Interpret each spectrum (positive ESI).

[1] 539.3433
57.070 3, 71.086 3, 81.070 2, 87.044 4, 89.060 10 [C4H9O2+], 95.086 3, 103.039 11 [C4H7O3+], 133.086 4, 199.169 100 [C12H23O2+], 200.173 6,
227.201 6 [C14H27O2+], 257.175 4 [C14H25O4+]
What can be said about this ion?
Best ion formula, uncertain: C26H51O11+. This ion alone may not settle the call. tR 6.1 min.

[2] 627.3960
57.070 3, 71.086 4, 73.029 5 [C3H5O2+], 81.070 4, 87.044 7 [C4H7O2+], 89.060 28 [C4H9O2+], 95.086 4 [C7H11+], 103.039 11 [C4H7O3+], 113.060 6 [C6H9O2+], 133.086 10,
199.169 100 [C12H23O2+], 200.173 6, 227.201 8 [C14H27O2+], 257.174 4
Best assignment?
Best ion formula, uncertain: C30H59O13+. tR 6.1 min.

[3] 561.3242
89.060 2 [C4H9O2+], 133.086 1, 199.169 3 [C12H23O2+ (*CCOC(=O)CCCCCCCCC)], 227.201 1 [C14H27O2+], 231.084 1 [C8H16NaO6+], 275.110 2 [C10H20NaO7+], 331.174 1 [C14H28NaO7+], 349.182 1, 363.163 2 [C14H28NaO9+ loss of C12H22O2], 389.179 1 [C16H30NaO9+ loss of C10H20O2],
407.189 6 [C16H32NaO10+ loss of C10H18O], 503.320 14 [C24H48NaO9+ loss of C2H2O2], 504.322 2, 561.325 100 [C26H50NaO11+ (precursor)]
Best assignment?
Likely CCCCCCCCCC(=O)OCCOCCOCCOCCOCCOCCOCCOCC(=O)O (C26H50O11, [M+Na]+). tR 6.1 min.
Possible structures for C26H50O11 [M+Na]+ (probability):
- CCCCCCCCCC(=O)OCCOCCOCCOCCOCCOCCOCCOCC(=O)O 74%
- other 26%

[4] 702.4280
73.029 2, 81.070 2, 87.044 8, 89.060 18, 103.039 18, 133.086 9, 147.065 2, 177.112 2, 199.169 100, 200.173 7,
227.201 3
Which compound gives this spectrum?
Ranked ion formulas (unconfirmed): C32H64NO15+ 0.51. If right, neutral C32H60O15, [M+NH4]+. Under C32H64NO15+: assigned ions: 199.169 C12H23O2+, 103.039 C4H7O3+, 89.060 C4H9O2+, 87.044 C4H7O2+. tR 6.1 min.

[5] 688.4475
87.044 4 [C4H7O2+], 89.060 10 [C4H9O2+], 103.039 17 [C4H7O3+], 133.086 6, 199.169 100 [C12H23O2+], 200.173 6
What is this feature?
[M+NH4]+ of C32H62O14; best candidate, uncertain: CCCCCCCCCC(=O)OCCOCCOCCOCCOCCOCCOCCOCCOCCOCCOCC(=O)O. Class: Carboxylic acids and derivatives. tR 6.1 min.
Possible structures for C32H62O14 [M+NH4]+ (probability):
- CCCCCCCCCC(=O)OCCOCCOCCOCCOCCOCCOCCOCCOCCOCCOCC(=O)O 50%
- CCCCCCCCCC(=O)OCCOC(=O)COCCOCCOCCOCCOCCOCCOCCOCCOCCO (in silico) 5%
- other 45%

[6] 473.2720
89.060 1, 199.169 2 [C12H23O2+], 261.131 3 [C10H22NaO6+], 275.110 1, 301.126 1, 319.137 31 [C12H24NaO8+ loss of C10H18O], 320.140 2, 415.267 9 [C20H40NaO7+ loss of C2H2O2], 416.271 1, 473.273 100 [C22H42NaO9+ (precursor)]
Best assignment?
[M+Na]+ of C22H42O9; best candidate, uncertain: CCCCCCCCCC(=O)OCCOCCOCCOCCOCCOCC(=O)O. Class: Carboxylic acids and derivatives. tR 6.1 min.
Possible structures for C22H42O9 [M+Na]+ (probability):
- CCCCCCCCCC(=O)OCCOCCOCCOCCOCCOCC(=O)O 69%
- other 31%

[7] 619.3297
57.070 7 [C4H9+], 73.029 8 [C3H5O2+], 87.044 13 [C4H7O2+], 89.060 48 [C4H9O2+], 103.039 7 [C4H7O3+], 133.086 20, 199.169 6 [C12H23O2+], 227.201 9 [C14H27O2+], 231.084 7 [C8H16NaO6+], 275.110 6 [C10H20NaO7+],
319.136 6 [C12H24NaO8+], 421.169 6 [C16H30NaO11+ loss of C12H22O2], 561.327 10, 619.328 100 [C28H52NaO13+ (precursor)]
Best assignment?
Best ion formula, uncertain: C28H52NaO13+. This ion alone may not settle the call. tR 6.1 min.

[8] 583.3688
81.070 3, 87.044 4 [C4H7O2+], 89.060 11 [C4H9O2+], 95.086 6 [C7H11+], 103.039 11 [C4H7O3+], 133.086 5, 145.101 5 [C11H13+], 159.117 3, 199.169 100 [C12H23O2+], 200.173 6,
201.164 9 [C15H21+], 227.201 5 [C14H27O2+], 257.175 3, 523.250 3
Identity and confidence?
[M+H]+ of C28H54O12; a weak lead is CCCCCCCCCC(=O)OCCOCCOCCOCCOCCOCCOCCOCCOCC(=O)O or something close to it. tR 6.1 min.
Possible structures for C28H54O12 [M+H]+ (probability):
- CCCCCCCCCC(=O)OCCOCCOCCOCCOCCOCCOCCOCCOCC(=O)O 34%
- other 66%

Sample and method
Instrument: Q Exactive
Run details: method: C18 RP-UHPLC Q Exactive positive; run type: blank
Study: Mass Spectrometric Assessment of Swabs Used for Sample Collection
